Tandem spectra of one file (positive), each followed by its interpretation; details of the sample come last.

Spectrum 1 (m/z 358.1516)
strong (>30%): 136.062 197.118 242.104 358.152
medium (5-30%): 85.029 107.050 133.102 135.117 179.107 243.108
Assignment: [M+H]+ of C17H19N5O4; a weak lead is OCC1OC(n2cnc3c(NCc4ccc(O)cc4)ncnc32)CC1O or something close to it. Eluted at 7.6 min.
Possible structures for C17H19N5O4 [M+H]+ (probability): OCC1OC(n2cnc3c(NCc4ccc(O)cc4)ncnc32)CC1O, p=0.12; other, p=0.88
Peaks: m/z 358.152 C17H20N5O4+ precursor; m/z 242.104 C12H12N5O+; m/z 197.118 C11H17O3+; m/z 179.107 C11H15O2+; m/z 136.062 C5H6N5+; m/z 135.117 C10H15+; m/z 133.102 C10H13+; m/z 107.050 C7H7O+; m/z 85.029 C4H5O2+

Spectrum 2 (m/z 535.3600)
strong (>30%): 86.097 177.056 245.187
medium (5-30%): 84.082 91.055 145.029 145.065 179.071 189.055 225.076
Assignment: Small ions: 145.065 C10H9O+, 91.055 C7H7+, 86.097 C5H12N+, 84.082 C5H10N+. Often a marker: 86.097 (leucine or isoleucine immonium), 84.082 (lysine or pipecolate immonium); isomers are possible. Eluted at 7.6 min.

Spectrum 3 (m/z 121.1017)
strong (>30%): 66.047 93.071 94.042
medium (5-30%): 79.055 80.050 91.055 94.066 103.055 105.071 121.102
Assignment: Ion formula probably C9H13+. Eluted at 7.6 min.
Peaks: m/z 121.102 C9H13+ precursor; m/z 105.071 C8H9+ (CH4 lost); m/z 93.071 C7H9+ (C2H4 lost); m/z 91.055 C7H7+ (C2H6 lost); m/z 79.055 C6H7+ (C3H6 lost)

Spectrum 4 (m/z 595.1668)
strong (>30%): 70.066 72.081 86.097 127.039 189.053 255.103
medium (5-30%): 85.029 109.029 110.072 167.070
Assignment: Small ions: 110.072 C5H8N3+, 109.029 C6H5O2+, 86.097 C5H12N+, 85.029 C4H5O2+, 72.081 C4H10N+, 70.066 C4H8N+. Often a marker: 110.072 (histidine immonium), 86.097 (leucine or isoleucine immonium), 70.066 (proline immonium); isomers are possible. Eluted at 7.6 min.

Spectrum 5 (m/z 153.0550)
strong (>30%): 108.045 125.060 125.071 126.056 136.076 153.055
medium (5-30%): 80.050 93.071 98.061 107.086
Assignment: C8H9O3+; most likely C8H8O3 as [M+H]+. No structure assigned. Much of the strong signal is not assigned to this ion. Eluted at 7.6 min.

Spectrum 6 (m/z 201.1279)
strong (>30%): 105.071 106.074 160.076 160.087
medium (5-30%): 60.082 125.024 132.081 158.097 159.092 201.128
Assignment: Small ions: 160.087 C9H10N3+, 159.092 C10H11N2+, 132.081 C9H10N+, 105.071 C8H9+. Often a marker: 159.092 (tryptophan immonium); isomers are possible. Eluted at 7.6 min.

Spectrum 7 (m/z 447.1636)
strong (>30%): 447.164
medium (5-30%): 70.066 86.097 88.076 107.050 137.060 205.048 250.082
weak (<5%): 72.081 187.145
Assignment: Small ions: 107.050 C7H7O+, 88.076 C4H10NO+, 86.097 C5H12N+, 72.081 C4H10N+. Often a marker: 86.097 (leucine or isoleucine immonium); isomers are possible. Eluted at 7.6 min.

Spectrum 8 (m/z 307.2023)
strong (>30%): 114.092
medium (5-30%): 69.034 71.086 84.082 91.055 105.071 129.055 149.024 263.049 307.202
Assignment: Ion formula probably C17H27N2O3+. This spectrum alone may not be enough to confirm it. Eluted at 7.6 min.
Peaks: m/z 307.202 C17H27N2O3+ precursor; m/z 149.024 C8H5O3+; m/z 129.055 C6H9O3+; m/z 114.092 C6H12NO+; m/z 105.071 C8H9+; m/z 91.055 C7H7+; m/z 84.082 C5H10N+; m/z 71.086 C5H11+; m/z 69.034 C4H5O+

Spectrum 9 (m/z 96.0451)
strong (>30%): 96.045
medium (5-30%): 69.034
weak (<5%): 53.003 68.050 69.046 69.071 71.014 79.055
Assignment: Precursor loses HCN to 69.034, CO to 68.050. Eluted at 7.6 min.

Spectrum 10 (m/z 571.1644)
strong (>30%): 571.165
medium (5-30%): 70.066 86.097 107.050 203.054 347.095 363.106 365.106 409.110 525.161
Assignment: Precursor loses CH2O2 to 525.161. Small ions: 107.050 C7H7O+, 86.097 C5H12N+, 70.066 C4H8N+. Often a marker: 86.097 (leucine or isoleucine immonium), 70.066 (proline immonium); isomers are possible. Eluted at 7.6 min.

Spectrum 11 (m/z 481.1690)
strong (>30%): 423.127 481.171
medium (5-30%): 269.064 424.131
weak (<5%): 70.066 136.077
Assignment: Ion formula probably C21H30NaO11+. Eluted at 7.6 min.
Peaks: m/z 481.171 C21H30NaO11+ precursor; m/z 423.127 C18H24NaO10+ (C3H6O lost); m/z 269.064 C10H14NaO7+

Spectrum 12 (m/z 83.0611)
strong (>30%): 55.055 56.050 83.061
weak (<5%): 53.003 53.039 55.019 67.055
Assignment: Ion formula probably C4H7N2+. Eluted at 7.6 min.

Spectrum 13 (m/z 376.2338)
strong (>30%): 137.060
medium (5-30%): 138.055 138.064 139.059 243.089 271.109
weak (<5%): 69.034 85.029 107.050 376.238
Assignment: Ion formula probably C18H34NO7+. Eluted at 7.6 min.
Peaks: m/z 376.238 C18H34NO7+ precursor; m/z 138.055 C7H8NO2+; m/z 137.060 C8H9O2+

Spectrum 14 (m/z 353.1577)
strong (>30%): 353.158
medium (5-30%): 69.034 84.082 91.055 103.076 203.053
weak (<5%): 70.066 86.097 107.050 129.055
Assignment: Small ions: 107.050 C7H7O+, 103.076 C5H11O2+, 91.055 C7H7+, 86.097 C5H12N+, 84.082 C5H10N+, 70.066 C4H8N+. Often a marker: 91.055 (benzyl or tropylium), 86.097 (leucine or isoleucine immonium), 84.082 (lysine or pipecolate immonium); isomers are possible. Eluted at 7.6 min.

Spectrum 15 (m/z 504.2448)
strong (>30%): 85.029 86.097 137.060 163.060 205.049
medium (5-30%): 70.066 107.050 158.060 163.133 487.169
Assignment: Ion formula probably C23H38NO11+. Eluted at 7.7 min.
Peaks: m/z 163.133 C8H19O3+; m/z 163.060 C6H11O5+; m/z 158.060 C10H8NO+; m/z 137.060 C8H9O2+; m/z 107.050 C7H7O+; m/z 85.029 C4H5O2+

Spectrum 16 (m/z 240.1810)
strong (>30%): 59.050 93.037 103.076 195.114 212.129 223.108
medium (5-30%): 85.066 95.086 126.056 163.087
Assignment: Ion formula C10H26NO5+; adduct and structure open. Eluted at 7.7 min.

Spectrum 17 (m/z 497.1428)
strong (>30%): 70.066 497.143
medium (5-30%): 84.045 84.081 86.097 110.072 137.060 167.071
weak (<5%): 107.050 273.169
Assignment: Small ions: 110.072 C5H8N3+, 107.050 C7H7O+, 86.097 C5H12N+, 84.081 C5H10N+, 84.045 C4H6NO+. Often a marker: 110.072 (histidine immonium), 86.097 (leucine or isoleucine immonium), 84.081 (lysine or pipecolate immonium); isomers are possible. Eluted at 7.7 min.

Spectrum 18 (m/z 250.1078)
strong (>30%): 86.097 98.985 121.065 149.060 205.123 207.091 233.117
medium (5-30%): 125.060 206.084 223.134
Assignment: Ion formula C13H16NO4+; adduct and structure open. Another ion of the same compound would help confirm this. Eluted at 7.7 min.
Peaks: m/z 207.091 C11H13NO3+•; m/z 149.060 C9H9O2+; m/z 125.060 C7H9O2+; m/z 121.065 C8H9O+; m/z 86.097 C5H12N+

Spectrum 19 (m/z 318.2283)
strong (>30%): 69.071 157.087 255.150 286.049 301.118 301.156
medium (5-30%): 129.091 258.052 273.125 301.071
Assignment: Small ions: 157.087 C8H13O3+, 129.091 C7H13O2+. Eluted at 7.7 min.

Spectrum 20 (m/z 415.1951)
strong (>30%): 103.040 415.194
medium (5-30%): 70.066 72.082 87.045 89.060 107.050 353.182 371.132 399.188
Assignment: Small ions: 107.050 C7H7O+, 103.040 C4H7O3+, 89.060 C4H9O2+, 87.045 C4H7O2+, 72.082 C4H10N+. Eluted at 7.7 min.

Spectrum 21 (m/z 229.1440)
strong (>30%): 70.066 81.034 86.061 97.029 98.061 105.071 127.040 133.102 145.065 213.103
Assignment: Small ions: 127.040 C6H7O3+, 97.029 C5H5O2+, 81.034 C5H5O+, 70.066 C4H8N+. Often a marker: 70.066 (proline immonium); isomers are possible. Eluted at 7.7 min.

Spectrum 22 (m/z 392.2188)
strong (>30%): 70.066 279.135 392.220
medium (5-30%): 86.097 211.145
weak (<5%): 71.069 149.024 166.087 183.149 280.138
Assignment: [M+H]+ of C20H29N3O5; a weak lead is Ile-Pro-Tyr, CCC(C)C(N)C(=O)N1CCCC1C(=O)NC(Cc1ccc(O)cc1)C(=O)O or something close to it. Eluted at 7.7 min.
Possible structures for C20H29N3O5 [M+H]+ (probability): Ile-Pro-Tyr, CCC(C)C(N)C(=O)N1CCCC1C(=O)NC(Cc1ccc(O)cc1)C(=O)O, p=0.29; Leu-Pro-Tyr, CC(C)CC(N)C(=O)N1CCCC1C(=O)NC(Cc1ccc(O)cc1)C(=O)O, p=0.15; other, p=0.56
Peaks: m/z 392.220 C20H30N3O5+ precursor; m/z 279.135 C14H19N2O4+; m/z 211.145 C11H19N2O2+; m/z 183.149 C10H19N2O+; m/z 86.097 C5H12N+; m/z 70.066 C4H8N+

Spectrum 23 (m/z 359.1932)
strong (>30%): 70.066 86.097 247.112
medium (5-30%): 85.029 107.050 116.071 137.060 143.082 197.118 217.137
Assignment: Ion formula probably C15H27N4O6+. This spectrum alone may not be enough to confirm it. Eluted at 7.7 min.
Peaks: m/z 197.118 C11H17O3+; m/z 143.082 C6H11N2O2+; m/z 137.060 C8H9O2+; m/z 116.071 C5H10NO2+; m/z 107.050 C7H7O+; m/z 86.097 C5H12N+; m/z 85.029 C4H5O2+; m/z 70.066 C4H8N+

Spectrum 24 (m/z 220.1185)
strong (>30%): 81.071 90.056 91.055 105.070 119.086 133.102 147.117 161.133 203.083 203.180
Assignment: C9H18NO5+; most likely C9H17NO5 as [M+H]+. No structure assigned. Eluted at 7.7 min.

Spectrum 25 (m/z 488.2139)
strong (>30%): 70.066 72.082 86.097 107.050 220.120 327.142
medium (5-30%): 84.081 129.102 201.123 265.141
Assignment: Ion formula probably C22H34NO11+. This spectrum alone may not be enough to confirm it. Eluted at 7.7 min.
Peaks: m/z 220.120 C9H18NO5+; m/z 107.050 C7H7O+

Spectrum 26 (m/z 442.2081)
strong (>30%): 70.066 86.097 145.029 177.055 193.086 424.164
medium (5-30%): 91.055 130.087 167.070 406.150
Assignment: Ion formula probably C21H32NO9+. Eluted at 7.7 min.
Peaks: m/z 193.086 C11H13O3+; m/z 177.055 C10H9O3+; m/z 167.070 C9H11O3+; m/z 145.029 C9H5O2+; m/z 91.055 C7H7+

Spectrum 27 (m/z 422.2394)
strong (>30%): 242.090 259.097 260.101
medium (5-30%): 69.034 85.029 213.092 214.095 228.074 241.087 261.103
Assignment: Ion formula probably C19H36NO9+. This spectrum alone may not be enough to confirm it. Much of the strong signal is not assigned to this ion. Eluted at 7.7 min.

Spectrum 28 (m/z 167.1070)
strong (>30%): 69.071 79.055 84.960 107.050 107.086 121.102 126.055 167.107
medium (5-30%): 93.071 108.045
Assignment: C10H15O2+; most likely C10H14O2 as [M+H]+. No structure assigned. Eluted at 7.7 min.
Peaks: m/z 167.107 C10H15O2+ precursor; m/z 121.102 C9H13+ (CH2O2 lost); m/z 107.086 C8H11+ (C2H4O2 lost); m/z 107.050 C7H7O+ (C3H8O lost); m/z 93.071 C7H9+ (C3H6O2 lost); m/z 79.055 C6H7+ (C4H8O2 lost); m/z 69.071 C5H9+ (C5H6O2 lost)

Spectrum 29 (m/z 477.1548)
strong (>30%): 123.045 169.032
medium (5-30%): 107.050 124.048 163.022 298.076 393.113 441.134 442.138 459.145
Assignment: Ion formula probably C19H29N2O10S+. Eluted at 7.7 min.
Peaks: m/z 459.145 C19H27N2O9S+ (H2O lost); m/z 441.134 C19H25N2O8S+ (2 H2O lost); m/z 393.113 C18H21N2O6S+ (CH8O4 lost); m/z 298.076 C13H16NO5S+; m/z 169.032 C8H9O2S+; m/z 163.022 C9H7OS+; m/z 123.045 C7H7O2+; m/z 107.050 C7H7O+

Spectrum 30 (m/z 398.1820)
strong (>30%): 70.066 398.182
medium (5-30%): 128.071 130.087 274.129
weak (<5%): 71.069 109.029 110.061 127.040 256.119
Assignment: Tentative formulas, best first: C19H28NO8+ 0.84. Small ions: 130.087 C6H12NO2+, 128.071 C6H10NO2+, 70.066 C4H8N+. Often a marker: 70.066 (proline immonium); isomers are possible. Eluted at 7.7 min.

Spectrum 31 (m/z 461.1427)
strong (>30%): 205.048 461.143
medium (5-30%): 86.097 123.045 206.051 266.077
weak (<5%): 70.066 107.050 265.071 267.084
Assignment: C21H26NaO10+; most likely C21H26O10 as [M+Na]+. No structure assigned. Eluted at 7.7 min.
Peaks: m/z 461.143 C21H26NaO10+ precursor; m/z 205.048 C9H10NaO4+; m/z 123.045 C7H7O2+

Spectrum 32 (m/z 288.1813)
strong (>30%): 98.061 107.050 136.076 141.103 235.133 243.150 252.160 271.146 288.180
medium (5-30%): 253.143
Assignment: Ion formula probably C14H26NO5+. Another ion of the same compound would help confirm this. Eluted at 7.8 min.
Peaks: m/z 288.180 C14H26NO5+ precursor; m/z 252.160 C14H22NO3+ (2 H2O lost); m/z 235.133 C14H19O3+ (2 H2O + NH3 lost); m/z 107.050 C7H7O+

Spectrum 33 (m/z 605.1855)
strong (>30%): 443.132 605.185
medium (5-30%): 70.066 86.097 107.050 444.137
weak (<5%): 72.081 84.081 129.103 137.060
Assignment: Small ions: 129.103 C6H13N2O+, 107.050 C7H7O+, 86.097 C5H12N+, 84.081 C5H10N+, 72.081 C4H10N+, 70.066 C4H8N+. Often a marker: 86.097 (leucine or isoleucine immonium), 70.066 (proline immonium); isomers are possible. Eluted at 7.8 min.

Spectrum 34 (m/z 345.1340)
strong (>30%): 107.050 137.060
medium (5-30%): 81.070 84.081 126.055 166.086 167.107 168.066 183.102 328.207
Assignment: C19H21O6+; most likely C19H20O6 as [M+H]+. No structure assigned. Eluted at 7.8 min.
Peaks: m/z 183.102 C10H15O3+; m/z 167.107 C10H15O2+; m/z 137.060 C8H9O2+; m/z 107.050 C7H7O+; m/z 81.070 C6H9+

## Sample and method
Organism or sample type: Cyrtopodium glutiniferum
Mass spectrometer: Q Exactive Plus
Preparation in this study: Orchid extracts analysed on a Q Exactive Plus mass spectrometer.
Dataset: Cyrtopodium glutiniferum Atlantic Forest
